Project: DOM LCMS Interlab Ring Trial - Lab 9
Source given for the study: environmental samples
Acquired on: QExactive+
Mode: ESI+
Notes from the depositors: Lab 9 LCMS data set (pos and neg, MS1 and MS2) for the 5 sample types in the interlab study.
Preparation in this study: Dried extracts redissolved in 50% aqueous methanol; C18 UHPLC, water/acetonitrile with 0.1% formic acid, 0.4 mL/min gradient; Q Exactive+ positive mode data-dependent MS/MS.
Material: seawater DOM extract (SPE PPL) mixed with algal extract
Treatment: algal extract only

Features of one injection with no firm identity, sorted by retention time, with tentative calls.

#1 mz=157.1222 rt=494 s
strong (>30%): 55.0550 [C4H7+] 83.0860 [C6H11+ (C3H6O2 lost)] 97.1015 [C7H13+ (C2H4O2 lost)] 115.9642 125.0961 [C8H13O+ (CH4O lost)]
medium (5-30%): 69.0705 [C5H9+ (C4H8O2 lost)] 74.9381 107.0858 [C8H11+ (CH6O2 lost)] 126.9555 133.9746
-> Ion C9H17O2+, likely [M+H]+ of C9H16O2; structure open.

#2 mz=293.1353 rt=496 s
strong (>30%): 293.1356 [precursor]
medium (5-30%): 81.0704 [C6H9+] 95.0859 [C7H11+] 107.0858 [C8H11+] 109.1014 [C8H13+] 275.2002
weak (<5%): 93.0703 [C7H9+] 147.1167 [C11H15+] 149.0960 [C10H13O+] 151.1116 [C10H15O+]
-> Ion formula C14H22NaO5+; adduct and structure open. This ion alone may not settle the call.

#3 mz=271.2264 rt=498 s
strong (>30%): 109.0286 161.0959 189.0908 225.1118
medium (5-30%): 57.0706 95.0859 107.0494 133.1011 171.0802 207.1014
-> Best ion formula, uncertain: C16H31O3+. This spectrum alone may not be enough to confirm it. Much of the strong signal is not assigned to this ion.

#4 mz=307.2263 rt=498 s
strong (>30%): 81.0704 [C6H9+] 95.0859 [C7H11+] 133.1011 [C10H13+] 151.1116 [C10H15O+] 275.2002 [C18H27O2+ (CH4O lost)] 289.1794 307.2262 [precursor]
medium (5-30%): 105.0701 [C8H9+] 107.0857 [C8H11+] 123.0804 [C8H11O+]
-> Best ion formula, uncertain: C19H31O3+. This spectrum alone may not be enough to confirm it.

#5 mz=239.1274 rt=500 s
strong (>30%): 95.0860 107.0494 109.0287 133.1012 161.0960 179.1064 189.0909 225.1119 239.1258
medium (5-30%): 171.0804
-> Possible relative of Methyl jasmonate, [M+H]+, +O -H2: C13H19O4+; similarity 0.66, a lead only. Formula candidates: C13H19O4+ (96% of fragment height). If right, neutral C13H18O4, [M+H]+. Assuming C13H19O4+: main product ions: 225.1119 C12H17O4+, 189.0909 C12H13O2+, 179.1064 C11H15O2+, 171.0804 C12H11O+, 161.0960 C11H13O+, 133.1012 C10H13+, 109.0287 C6H5O2+, 107.0494 C7H7O+, 95.0860 C7H11+. Neutral losses: C2H4O2 to 179.1064.

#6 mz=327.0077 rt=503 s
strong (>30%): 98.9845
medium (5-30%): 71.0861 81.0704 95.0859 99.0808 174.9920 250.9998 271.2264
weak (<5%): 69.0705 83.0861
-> Ion C9H19Cl3O4P+, likely [M+H]+ of C9H18Cl3O4P; structure open.

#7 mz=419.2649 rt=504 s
strong (>30%): 137.0458 [C5H5N4O+] 419.2644 [precursor]
medium (5-30%): 387.2388 [C21H31N4O3+ (CH4O lost)]
weak (<5%): 71.0862 83.0860 95.0860 99.0809 109.1015 125.0961 251.2003
-> Ion C22H35N4O4+, likely [M+H]+ of C22H34N4O4; structure open.

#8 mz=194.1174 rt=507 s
strong (>30%): 135.0440 [C8H7O2+ (C3H9N lost)] 194.1174 [precursor]
medium (5-30%): 58.0659 [C3H8N+]
weak (<5%): 149.0594 166.1226 170.9730
-> [M]+ of C11H16NO2; a weak lead is (4-carboxyphenyl)methyl-trimethylazanium, C[N+](C)(C)Cc1ccc(C(=O)O)cc1 or something close to it.
Candidates for C11H16NO2 [M]+, with the chance of each: (4-carboxyphenyl)methyl-trimethylazanium, C[N+](C)(C)Cc1ccc(C(=O)O)cc1 0.35; (3-carboxyphenyl)methyl-trimethylazanium, C[N+](C)(C)Cc1cccc(C(=O)O)c1 0.06; something else 0.59

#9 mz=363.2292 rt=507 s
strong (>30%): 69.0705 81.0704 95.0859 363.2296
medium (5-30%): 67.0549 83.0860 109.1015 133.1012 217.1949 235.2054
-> By mass alone: 133.1012 C10H13+, 109.1015 C8H13+, 95.0859 C7H11+, 83.0860 C6H11+, 81.0704 C6H9+.

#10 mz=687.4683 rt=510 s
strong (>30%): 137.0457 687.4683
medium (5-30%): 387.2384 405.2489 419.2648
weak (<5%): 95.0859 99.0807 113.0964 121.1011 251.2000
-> Formula candidates: C38H63N4O7+ (91% of fragment height). By mass alone: 137.0457 C5H5N4O+.

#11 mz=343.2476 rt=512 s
strong (>30%): 81.0704 [C6H9+] 93.0703 [C7H9+] 95.0859 [C7H11+] 107.0858 [C8H11+] 121.1013 [C9H13+] 123.0806 [C8H11O+] 125.0962 [C8H13O+] 240.2320 275.2004 [C18H27O2+ (CH8O3 lost)] 293.2108 [C18H29O3+ (CH6O2 lost)]
-> Ion C19H35O5+, likely [M+H]+ of C19H34O5; structure open.

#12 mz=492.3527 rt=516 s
strong (>30%): 60.0451 [C2H6NO+] 284.2944 [C18H38NO+] 302.3050 [C18H40NO2+] 492.3528 [precursor]
medium (5-30%): 155.0336 [C7H7O4+] 326.3050 [C20H40NO2+] 344.3154 367.3074 456.3317 [C25H46NO6+ (2 H2O lost)] 474.3427 [C25H48NO7+ (H2O lost)]
-> Ion C25H50NO8+, likely [M+H]+ of C25H49NO8; structure open.

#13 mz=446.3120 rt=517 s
strong (>30%): 136.0617 [C5H6N5+] 446.3122 [precursor]
medium (5-30%): 136.1119 [C9H14N+]
weak (<5%): 81.0704 95.0860 97.1015 109.1014 125.0961 164.1433 279.2316 [C18H31O2+]
-> Best ion formula, uncertain: C24H40N5O3+.
Candidates for C24H39N5O3 [M+H]+, with the chance of each: COC(=O)CCCCCCCCCCCCCCCCC(=O)Nc1ncnc2nc[nH]c12 (in silico) 0.11; something else 0.89

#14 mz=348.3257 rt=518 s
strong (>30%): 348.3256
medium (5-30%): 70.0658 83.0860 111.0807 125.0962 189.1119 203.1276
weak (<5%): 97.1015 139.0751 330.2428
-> Best ion formula, uncertain: C23H42NO+.

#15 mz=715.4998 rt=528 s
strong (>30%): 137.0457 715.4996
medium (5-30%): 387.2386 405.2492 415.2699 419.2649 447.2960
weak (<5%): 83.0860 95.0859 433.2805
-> Formula candidates: C40H67N4O7+ (91% of fragment height). By mass alone: 137.0457 C5H5N4O+.

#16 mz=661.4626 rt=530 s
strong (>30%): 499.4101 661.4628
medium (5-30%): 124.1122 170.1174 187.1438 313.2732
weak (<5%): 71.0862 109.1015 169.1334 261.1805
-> By mass alone: 170.1174 C9H16NO2+, 169.1334 C9H17N2O+, 124.1122 C8H14N+, 109.1015 C8H13+.

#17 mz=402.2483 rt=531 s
strong (>30%): 185.0807 [C9H13O4+] 281.1380
medium (5-30%): 109.0650 [C7H9O+] 123.0805 [C8H11O+] 125.0598 [C7H9O2+] 169.0495 [C8H9O4+] 265.1795 [C16H25O3+] 303.1587 [C18H23O4+ (C2H13NO3 lost)] 313.1642 [C16H25O6+ (C4H11NO lost)] 335.1848
-> Ion C20H36NO7+, likely [M+NH4]+ of C20H32O7; structure open.

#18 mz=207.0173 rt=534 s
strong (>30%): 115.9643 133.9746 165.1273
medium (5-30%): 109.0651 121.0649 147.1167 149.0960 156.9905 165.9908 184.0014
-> Unknown.

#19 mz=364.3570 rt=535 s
strong (>30%): 86.0969 [C5H12N+] 210.2213 [C14H28N+] 364.3568 [precursor]
medium (5-30%): 72.0814 [C4H10N+] 196.2057 [C13H26N+]
weak (<5%): 69.0705 [C5H9+] 81.0703 95.0859 109.1014 332.3138
-> Best ion formula, uncertain: C24H46NO+.

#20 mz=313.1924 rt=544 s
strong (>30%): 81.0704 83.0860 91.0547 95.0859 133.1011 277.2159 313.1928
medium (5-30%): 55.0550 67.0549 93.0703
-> Formula candidates: C17H30O3P+ (76% of fragment height). Neutral losses: HCl to 277.2159. By mass alone: 133.1011 C10H13+, 95.0859 C7H11+, 93.0703 C7H9+, 91.0547 C7H7+, 83.0860 C6H11+, 81.0704 C6H9+. Often a marker: 91.0547 (benzyl or tropylium); isomers are possible.

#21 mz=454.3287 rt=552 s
strong (>30%): 104.1073 [C5H14NO+]
medium (5-30%): 86.0969 [C5H12N+] 124.9999 [C2H6O4P+] 184.0732 [C5H15NO4P+] 454.3290 [precursor]
weak (<5%): 60.0815 [C3H10N+]
-> Likely the lipid LPC O-14:0 (C22H48NO6P, [M+H]+).

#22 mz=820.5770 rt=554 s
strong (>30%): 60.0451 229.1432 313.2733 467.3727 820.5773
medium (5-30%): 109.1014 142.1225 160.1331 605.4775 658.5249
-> Neutral losses: C6H10O5 to 658.5249. By mass alone: 160.1331 C8H18NO2+, 142.1225 C8H16NO+, 109.1014 C8H13+.

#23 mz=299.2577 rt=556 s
strong (>30%): 57.0707 [C4H9+] 67.0549 [C5H7+] 69.0705 [C5H9+] 71.0862 [C5H11+] 81.0704 [C6H9+] 83.0861 [C6H11+] 95.0860 [C7H11+] 97.1016 [C7H13+] 109.1015 [C8H13+] 299.2577 [precursor]
-> Ion C18H35O3+, likely [M+H]+ of C18H34O3; structure open. Likely class: Fatty Acyls.
Candidates for C18H34O3 [M+H]+, with the chance of each: 9-Oxooctadecanoic acid, CCCCCCCCCC(=O)CCCCCCCC(=O)O 0.46; 10-Oxooctadecanoic acid, CCCCCCCCC(=O)CCCCCCCCC(=O)O 0.05; FA 18:1+1O, CCCCCCCCC1OC1CCCCCCCC(=O)O 0.04; something else 0.45

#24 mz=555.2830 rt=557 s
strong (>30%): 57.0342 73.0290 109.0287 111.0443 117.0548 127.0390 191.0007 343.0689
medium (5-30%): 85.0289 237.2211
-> By mass alone: 127.0390 C6H7O3+, 117.0548 C5H9O3+, 111.0443 C6H7O2+, 109.0287 C6H5O2+, 85.0289 C4H5O2+, 73.0290 C3H5O2+.

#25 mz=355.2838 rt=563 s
strong (>30%): 67.0549 [C5H7+] 81.0704 [C6H9+] 95.0859 [C7H11+] 109.1014 [C8H13+] 121.1012 [C9H13+] 123.1169 [C9H15+] 245.2261 [C18H29+] 263.2366 [C18H31O+ (C3H8O3 lost)] 308.8997 337.2732
-> Ion C21H39O4+, likely [M+H]+ of C21H38O4; structure open.

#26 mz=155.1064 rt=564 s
strong (>30%): 71.0133 [C3H3O2+ (C6H12 lost)] 113.9638 155.1064 [precursor]
medium (5-30%): 67.0549 [C5H7+ (C4H8O2 lost)] 68.9977 [C3HO2+ (C6H14 lost)] 72.9377 99.0443 [C5H7O2+ (C4H8 lost)] 109.1014 [C8H13+ (CH2O2 lost)] 113.0599 [C6H9O2+ (C3H6 lost)] 131.9742
-> Ion C9H15O2+, likely [M+H]+ of C9H14O2; structure open.

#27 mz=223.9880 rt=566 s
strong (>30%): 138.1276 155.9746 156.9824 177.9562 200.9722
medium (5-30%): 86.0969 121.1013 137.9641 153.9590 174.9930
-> Reads as inorganic or metal-containing ion.

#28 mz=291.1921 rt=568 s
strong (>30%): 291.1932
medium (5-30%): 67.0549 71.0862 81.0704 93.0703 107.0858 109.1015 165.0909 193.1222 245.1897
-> By mass alone: 109.1015 C8H13+, 107.0858 C8H11+, 93.0703 C7H9+, 81.0704 C6H9+.

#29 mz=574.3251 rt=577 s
strong (>30%): 313.2733 [C19H37O3+]
medium (5-30%): 57.0706 [C4H9+] 67.9598 71.0862 [C5H11+] 81.0705 [C6H9+] 85.1017 [C6H13+] 95.0859 [C7H11+] 109.1015 [C8H13+] 239.2367 [C16H31O+] 331.2838 [C19H39O4+]
-> Tentatively the lipid SQMG 16:0 (C25H48O11S, [M+NH4]+).

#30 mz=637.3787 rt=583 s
strong (>30%): 85.0289 [C4H5O2+] 91.0394 [C3H7O3+] 97.0288 [C5H5O2+] 313.2733 [C19H37O3+]
medium (5-30%): 57.0706 [C4H9+] 61.0291 [C2H5O2+] 95.0860 [C7H11+] 127.0391 [C6H7O3+] 145.0495 [C6H9O4+] 239.2366 [C16H31O+]
-> Best ion formula, uncertain: C31H57O13+.
